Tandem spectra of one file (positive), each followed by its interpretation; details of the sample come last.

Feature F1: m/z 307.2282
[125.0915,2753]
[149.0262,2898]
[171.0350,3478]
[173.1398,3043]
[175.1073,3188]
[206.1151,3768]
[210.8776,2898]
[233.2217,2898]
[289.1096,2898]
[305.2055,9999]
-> Ion formula probably C19H31O3+. This scan alone may not settle the call. tR 6.2 min.

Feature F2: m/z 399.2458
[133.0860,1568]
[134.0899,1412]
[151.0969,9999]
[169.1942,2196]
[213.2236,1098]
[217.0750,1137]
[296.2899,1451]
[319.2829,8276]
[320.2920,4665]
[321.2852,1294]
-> Ion formula probably C18H40O7P+. This scan alone may not settle the call. tR 6.3 min.
Peaks: 319.2829 = C18H39O4+ (loss of HPO3) | 169.1942 = C12H25+ | 151.0969 = C6H15O4+ | 133.0860 = C6H13O3+

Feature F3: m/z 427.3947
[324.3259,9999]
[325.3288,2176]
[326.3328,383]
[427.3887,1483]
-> Tentatively carboxymethyl-dimethyl-[3-(octadecanoylamino)propyl]azanium, CCCCCCCCCCCCCCCCCC(=O)NCCC[N+](C)(C)CC(=O)[O-] or a related isomer (C25H50N2O3, [M+H]+). tR 6.3 min.
Peaks: 427.3887 = C25H51N2O3+ (precursor) | 324.3259 = C21H42NO+ (loss of C4H9NO2)
Structure candidates for C25H50N2O3 [M+H]+, most likely first: 0.69 carboxymethyl-dimethyl-[3-(octadecanoylamino)propyl]azanium, CCCCCCCCCCCCCCCCCC(=O)NCCC[N+](C)(C)CC(=O)[O-] | 0.06 CC(C)CCCCCCCCCCCCCCC(=O)NCCC[N+](C)(C)CC(=O)[O-] | 0.25 other

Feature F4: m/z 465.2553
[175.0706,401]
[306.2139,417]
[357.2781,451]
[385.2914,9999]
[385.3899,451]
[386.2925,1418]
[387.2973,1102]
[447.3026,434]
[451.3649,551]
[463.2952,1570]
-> Ion formula probably C20H43NaO8P+. Another ion of the same compound would help confirm this. tR 6.4 min.
Peaks: 385.2914 = C20H42NaO5+ (loss of HPO3)

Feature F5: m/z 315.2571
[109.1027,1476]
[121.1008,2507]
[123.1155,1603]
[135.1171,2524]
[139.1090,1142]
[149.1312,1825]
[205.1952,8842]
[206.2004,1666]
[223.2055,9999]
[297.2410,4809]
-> Ion C18H35O4+, likely [M+H]+ of C18H34O4; structure open. Class: Glycerolipids. tR 6.4 min.
Peaks: 297.2410 = C18H33O3+ (loss of H2O) | 223.2055 = C15H27O+ (loss of C3H8O3) | 205.1952 = C15H25+ (loss of C3H10O4) | 149.1312 = C11H17+ (loss of C7H18O4) | 139.1090 = C9H15O+ (loss of C9H20O3) | 135.1171 = C10H15+ (loss of C8H20O4) | 123.1155 = C9H15+ (loss of C9H20O4) | 121.1008 = C9H13+ (loss of C9H22O4)

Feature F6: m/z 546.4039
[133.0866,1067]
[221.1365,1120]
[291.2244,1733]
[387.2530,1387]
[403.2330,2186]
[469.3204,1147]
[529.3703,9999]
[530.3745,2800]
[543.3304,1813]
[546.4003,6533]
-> Ion C29H56NO8+, likely [M+NH4]+ of C29H52O8; structure open. This scan alone may not settle the call. tR 6.4 min.
Peaks: 546.4003 = C29H56NO8+ (precursor) | 529.3703 = C29H53O8+ (loss of NH3) | 403.2330 = C20H35O8+ (loss of C9H21N)

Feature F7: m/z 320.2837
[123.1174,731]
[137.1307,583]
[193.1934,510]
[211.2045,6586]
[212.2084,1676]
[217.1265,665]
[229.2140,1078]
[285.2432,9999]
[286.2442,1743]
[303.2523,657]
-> Likely the lipid MG 14:0 (C17H34O4, [M+NH4]+). tR 6.5 min.
Peaks: 303.2523 = C17H35O4+ (loss of NH3) | 285.2432 = C17H33O3+ (loss of H2O + NH3) | 229.2140 = C14H29O2+ (loss of C3H9NO2) | 211.2045 = C14H27O+ (loss of C3H11NO3) | 193.1934 = C14H25+ (loss of C3H13NO4) | 137.1307 = C10H17+ (loss of C7H21NO4) | 123.1174 = C9H15+ (loss of C8H23NO4)

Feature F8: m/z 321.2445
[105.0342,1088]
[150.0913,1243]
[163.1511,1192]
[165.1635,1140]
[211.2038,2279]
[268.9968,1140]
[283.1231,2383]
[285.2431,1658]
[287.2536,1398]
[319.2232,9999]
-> Ion formula probably C20H33O3+. This scan alone may not settle the call. tR 6.5 min.

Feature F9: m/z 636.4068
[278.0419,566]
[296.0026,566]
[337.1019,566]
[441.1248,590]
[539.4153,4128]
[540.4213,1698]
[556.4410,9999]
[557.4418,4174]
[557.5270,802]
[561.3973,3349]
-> Ion formula probably C28H62NO12S+. tR 6.6 min.

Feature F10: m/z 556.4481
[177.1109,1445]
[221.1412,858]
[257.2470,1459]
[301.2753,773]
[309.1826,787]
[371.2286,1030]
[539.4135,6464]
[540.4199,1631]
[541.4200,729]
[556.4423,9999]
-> Tentatively Octaethylene glycol monododecyl ether, CCCCCCCCCCCCOCCOCCOCCOCCOCCOCCOCCOCCO or a related isomer (C28H58O9, [M+NH4]+). Class: Organooxygen compounds. tR 6.6 min.
Peaks: 556.4423 = C28H62NO9+ (precursor) | 539.4135 = C28H59O9+ (loss of NH3) | 371.2286 = C16H35O9+ (loss of C12H27N) | 257.2470 = C16H33O2+ | 177.1109 = C8H17O4+
Structure candidates for C28H58O9 [M+NH4]+, most likely first: 0.57 Octaethylene glycol monododecyl ether, CCCCCCCCCCCCOCCOCCOCCOCCOCCOCCOCCOCCO | 0.43 other

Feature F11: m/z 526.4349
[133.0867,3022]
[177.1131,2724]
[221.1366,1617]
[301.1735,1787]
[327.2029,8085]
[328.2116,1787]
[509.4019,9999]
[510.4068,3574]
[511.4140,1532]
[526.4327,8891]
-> Ion formula probably C27H60NO8+. This scan alone may not settle the call. tR 6.7 min.
Peaks: 526.4327 = C27H60NO8+ (precursor) | 509.4019 = C27H57O8+ (loss of NH3) | 327.2029 = C14H31O8+ (loss of C13H29N)

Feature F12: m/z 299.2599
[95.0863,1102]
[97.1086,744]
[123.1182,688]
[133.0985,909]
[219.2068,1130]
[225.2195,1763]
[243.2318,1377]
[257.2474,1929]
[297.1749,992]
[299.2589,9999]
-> Ion formula probably C18H35O3+. This scan alone may not settle the call. tR 6.8 min.

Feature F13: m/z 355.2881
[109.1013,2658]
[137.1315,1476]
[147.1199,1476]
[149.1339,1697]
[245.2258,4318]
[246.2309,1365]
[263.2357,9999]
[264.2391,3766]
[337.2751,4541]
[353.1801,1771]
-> A weak lead: MG 18:2, C21H38O4, [M+H]+. tR 6.9 min.
Peaks: 337.2751 = C21H37O3+ (loss of H2O) | 263.2357 = C18H31O+ (loss of C3H8O3) | 245.2258 = C18H29+ (loss of C3H10O4) | 137.1315 = C10H17+ | 109.1013 = C8H13+

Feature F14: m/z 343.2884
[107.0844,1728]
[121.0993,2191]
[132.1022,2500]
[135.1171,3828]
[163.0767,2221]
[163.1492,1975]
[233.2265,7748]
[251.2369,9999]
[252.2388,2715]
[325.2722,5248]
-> A weak lead: MG 17:1, C20H38O4, [M+H]+. tR 7.0 min.
Peaks: 325.2722 = C20H37O3+ (loss of H2O) | 251.2369 = C17H31O+ (loss of C3H8O3) | 233.2265 = C17H29+ (loss of C3H10O4) | 163.1492 = C12H19+ (loss of C8H20O4) | 135.1171 = C10H15+ | 121.0993 = C9H13+ | 107.0844 = C8H11+

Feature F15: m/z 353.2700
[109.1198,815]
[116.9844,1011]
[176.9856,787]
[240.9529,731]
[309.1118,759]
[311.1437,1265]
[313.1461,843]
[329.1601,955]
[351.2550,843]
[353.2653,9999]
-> Ion formula probably C21H37O4+. This scan alone may not settle the call. tR 7.1 min.

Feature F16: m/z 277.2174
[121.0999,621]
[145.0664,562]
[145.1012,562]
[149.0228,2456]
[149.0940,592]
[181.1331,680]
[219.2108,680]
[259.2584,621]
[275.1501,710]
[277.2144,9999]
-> Ion formula probably C18H29O2+. This scan alone may not settle the call. tR 7.1 min.

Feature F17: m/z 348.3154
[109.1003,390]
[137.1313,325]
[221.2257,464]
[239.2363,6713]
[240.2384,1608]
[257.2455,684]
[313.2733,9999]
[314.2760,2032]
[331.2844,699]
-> A weak lead: MG 16:0, C19H38O4, [M+NH4]+. tR 7.2 min.
Peaks: 331.2844 = C19H39O4+ (loss of NH3) | 313.2733 = C19H37O3+ (loss of H2O + NH3) | 257.2455 = C16H33O2+ (loss of C3H9NO2) | 239.2363 = C16H31O+ (loss of C3H11NO3) | 221.2257 = C16H29+ (loss of C3H13NO4)

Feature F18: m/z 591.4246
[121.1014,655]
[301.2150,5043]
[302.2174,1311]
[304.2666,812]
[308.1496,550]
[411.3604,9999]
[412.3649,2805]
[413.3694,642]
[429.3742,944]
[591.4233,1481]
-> Ion formula probably C35H59O7+. tR 7.2 min.
Peaks: 591.4233 = C35H59O7+ (precursor) | 429.3742 = C29H49O2+ (loss of C6H10O5) | 411.3604 = C29H47O+ (loss of C6H12O6) | 301.2150 = C20H29O2+ | 121.1014 = C9H13+

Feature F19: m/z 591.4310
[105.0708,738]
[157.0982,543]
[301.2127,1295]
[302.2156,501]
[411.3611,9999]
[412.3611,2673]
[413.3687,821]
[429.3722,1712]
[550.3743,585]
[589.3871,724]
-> Ion formula probably C35H59O7+. This scan alone may not settle the call. tR 7.2 min.
Peaks: 429.3722 = C29H49O2+ (loss of C6H10O5) | 411.3611 = C29H47O+ (loss of C6H12O6) | 301.2127 = C20H29O2+ | 105.0708 = C8H9+
Structure candidates for C35H58O7 [M+H]+, most likely first: 0.28 CCC(CCC(C)C1CCC2C3C(=O)C=C4CC(OC5OC(CO)C(O)C(O)C5O)CCC4(C)C3CCC12C)C(C)C | 0.72 other

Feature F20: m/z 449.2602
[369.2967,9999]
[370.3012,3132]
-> Likely 2-[2-(2-tetradecoxyethoxy)ethoxy]ethyl hydrogen sulfate, CCCCCCCCCCCCCCOCCOCCOCCOS(=O)(=O)O or a close isomer (C20H42O7S, [M+Na]+). Class: Organic sulfuric acids and derivatives. tR 7.3 min.
Peaks: 369.2967 = C20H42NaO4+ (loss of SO3)
Structure candidates for C20H42O7S [M+Na]+, most likely first: 0.77 2-[2-(2-tetradecoxyethoxy)ethoxy]ethyl hydrogen sulfate, CCCCCCCCCCCCCCOCCOCCOCCOS(=O)(=O)O | 0.23 other

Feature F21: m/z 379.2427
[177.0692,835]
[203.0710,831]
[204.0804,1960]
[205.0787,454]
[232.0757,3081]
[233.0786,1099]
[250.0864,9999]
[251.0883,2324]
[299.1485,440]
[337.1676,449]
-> Likely Octocrylene, CCCCC(CC)COC(=O)C(C#N)=C(c1ccccc1)c1ccccc1 (C24H27NO2, [M+NH4]+). Class: Benzene and substituted derivatives. tR 7.3 min.
Peaks: 250.0864 = C16H12NO2+ from *OC(=O)C(C#N)=C(c1ccccc1)c1ccccc1 | 204.0804 = C15H10N+ from *C(C#N)=C(c1ccccc1)c1ccccc1 | 177.0692 = C14H9+
Structure candidates for C24H27NO2 [M+NH4]+, most likely first: 0.76 Octocrylene, CCCCC(CC)COC(=O)C(C#N)=C(c1ccccc1)c1ccccc1 | 0.04 octan-2-yl 2-cyano-3,3-diphenylprop-2-enoate, CCCCCCC(C)OC(=O)C(C#N)=C(c1ccccc1)c1ccccc1 | 0.20 other

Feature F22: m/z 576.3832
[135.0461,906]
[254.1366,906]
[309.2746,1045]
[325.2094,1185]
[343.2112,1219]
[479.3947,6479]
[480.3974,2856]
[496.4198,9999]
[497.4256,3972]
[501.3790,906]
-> Ion formula probably C26H58NO10S+. tR 7.5 min.

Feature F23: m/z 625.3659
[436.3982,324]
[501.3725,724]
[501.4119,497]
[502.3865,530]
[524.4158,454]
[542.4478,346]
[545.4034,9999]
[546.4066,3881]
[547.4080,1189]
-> Ion C28H58NaO11S+, likely [M+Na]+ of C28H58O11S; structure open. Class: Organic sulfuric acids and derivatives. tR 7.5 min.
Peaks: 545.4034 = C28H58NaO8+ (loss of SO3) | 501.3725 = C26H54NaO7+ (loss of C2H4O4S)
Structure candidates for C28H58O11S [M+Na]+, most likely first: 0.51 CCCCCCCCCCCCCCOCCOCCOCCOCCOCCOCCOCCOS(=O)(=O)O | 0.49 other

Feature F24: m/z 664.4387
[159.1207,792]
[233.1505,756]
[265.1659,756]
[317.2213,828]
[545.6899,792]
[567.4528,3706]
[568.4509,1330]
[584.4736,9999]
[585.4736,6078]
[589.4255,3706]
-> Ion formula probably C32H67KNO10+. Another ion of the same compound would help confirm this. tR 7.6 min.

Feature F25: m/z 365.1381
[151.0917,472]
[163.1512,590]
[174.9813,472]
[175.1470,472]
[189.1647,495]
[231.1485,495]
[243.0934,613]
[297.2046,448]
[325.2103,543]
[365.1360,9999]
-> Ion formula C20H22NaO5+; adduct and structure open. Another ion of the same compound would help confirm this. tR 7.7 min.

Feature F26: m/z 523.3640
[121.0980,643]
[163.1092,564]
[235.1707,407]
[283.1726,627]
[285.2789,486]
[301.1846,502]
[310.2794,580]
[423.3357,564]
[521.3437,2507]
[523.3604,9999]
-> Ion formula probably C28H52NaO7+. Another ion of the same compound would help confirm this. tR 7.8 min.

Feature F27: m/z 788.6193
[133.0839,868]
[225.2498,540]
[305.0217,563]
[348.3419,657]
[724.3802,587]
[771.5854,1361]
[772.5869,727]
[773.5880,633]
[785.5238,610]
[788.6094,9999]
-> Ion formula probably C44H87NO8P+. This scan alone may not settle the call. tR 7.8 min.

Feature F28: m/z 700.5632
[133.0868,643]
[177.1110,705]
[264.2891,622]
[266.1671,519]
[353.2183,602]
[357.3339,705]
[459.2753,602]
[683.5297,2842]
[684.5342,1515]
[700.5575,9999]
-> Ion formula probably C36H78NO11+. This scan alone may not settle the call. tR 7.9 min.
Peaks: 700.5575 = C36H78NO11+ (precursor) | 683.5297 = C36H75O11+ (loss of NH3) | 459.2753 = C20H43O11+ | 357.3339 = C22H45O3+ | 177.1110 = C8H17O4+ | 133.0868 = C6H13O3+

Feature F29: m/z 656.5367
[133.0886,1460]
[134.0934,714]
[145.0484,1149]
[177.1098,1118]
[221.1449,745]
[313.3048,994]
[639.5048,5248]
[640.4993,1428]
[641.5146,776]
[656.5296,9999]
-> Ion formula probably C34H74NO10+. This scan alone may not settle the call. tR 7.9 min.
Peaks: 656.5296 = C34H74NO10+ (precursor) | 640.4993 = C33H70NO10+ (loss of CH4) | 639.5048 = C34H71O10+ (loss of NH3) | 313.3048 = C20H41O2+ | 145.0484 = C6H9O4+

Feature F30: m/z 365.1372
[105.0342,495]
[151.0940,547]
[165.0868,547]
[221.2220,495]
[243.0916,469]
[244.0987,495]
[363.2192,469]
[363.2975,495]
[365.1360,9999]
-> Ion formula probably C20H22NaO5+. Another ion of the same compound would help confirm this. tR 8.0 min.

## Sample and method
Species: Homo sapiens
Acquired on: maXis
Material: skin swab
Data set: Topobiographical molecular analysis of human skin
